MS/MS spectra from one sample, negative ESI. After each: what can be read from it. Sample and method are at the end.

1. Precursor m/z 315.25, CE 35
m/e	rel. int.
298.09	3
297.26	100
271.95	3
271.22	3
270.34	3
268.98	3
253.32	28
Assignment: Tentative composition C18H35O4-. A better scan would help confirm this. RT = 5715 s

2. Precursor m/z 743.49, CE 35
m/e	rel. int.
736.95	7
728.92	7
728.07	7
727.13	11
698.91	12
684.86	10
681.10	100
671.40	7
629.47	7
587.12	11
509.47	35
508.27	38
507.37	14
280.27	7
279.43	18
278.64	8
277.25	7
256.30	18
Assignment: Tentative composition C38H73NaO10P-. Another ion of the same compound would help confirm this. RT = 5738 s

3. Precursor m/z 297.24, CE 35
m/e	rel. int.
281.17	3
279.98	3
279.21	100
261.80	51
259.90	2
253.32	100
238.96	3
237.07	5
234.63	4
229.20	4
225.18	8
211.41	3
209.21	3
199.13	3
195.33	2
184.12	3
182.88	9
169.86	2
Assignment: Tentative composition C18H33O3-. This spectrum alone may not be enough to confirm it. RT = 5752 s

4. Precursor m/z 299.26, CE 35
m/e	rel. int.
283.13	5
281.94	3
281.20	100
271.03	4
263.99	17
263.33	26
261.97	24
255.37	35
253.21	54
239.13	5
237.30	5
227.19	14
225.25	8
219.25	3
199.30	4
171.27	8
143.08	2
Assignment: Tentative composition C18H35O3-. A better scan would help confirm this. RT = 5778 s

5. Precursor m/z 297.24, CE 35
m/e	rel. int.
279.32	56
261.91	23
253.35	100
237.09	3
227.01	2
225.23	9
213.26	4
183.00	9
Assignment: Tentative composition C18H33O3-. A better scan would help confirm this. RT = 5796 s

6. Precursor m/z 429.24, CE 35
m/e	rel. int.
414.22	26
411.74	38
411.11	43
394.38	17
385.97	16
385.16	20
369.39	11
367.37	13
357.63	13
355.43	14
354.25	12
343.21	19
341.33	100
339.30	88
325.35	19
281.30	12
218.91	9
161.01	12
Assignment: Tentative composition C20H36F3O6-. Another ion of the same compound would help confirm this. RT = 5808 s

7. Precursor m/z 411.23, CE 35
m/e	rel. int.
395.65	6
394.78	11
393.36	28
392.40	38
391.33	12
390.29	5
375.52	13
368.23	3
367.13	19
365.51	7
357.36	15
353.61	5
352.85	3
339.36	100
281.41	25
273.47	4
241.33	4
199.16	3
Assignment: Tentative composition C20H34F3O5-. Another ion of the same compound would help confirm this. RT = 5838 s

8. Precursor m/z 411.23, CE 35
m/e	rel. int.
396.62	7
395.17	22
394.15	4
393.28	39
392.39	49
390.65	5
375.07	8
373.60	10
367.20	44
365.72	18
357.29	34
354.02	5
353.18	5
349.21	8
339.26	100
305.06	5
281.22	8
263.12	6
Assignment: Tentative composition C20H34F3O5-. Another ion of the same compound would help confirm this. RT = 5907 s

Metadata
Instrument: LTQ-FT (Thermo Fisher Scientific)
Run details: blank injection
Title: LC-MS analysis of parsley
Accession: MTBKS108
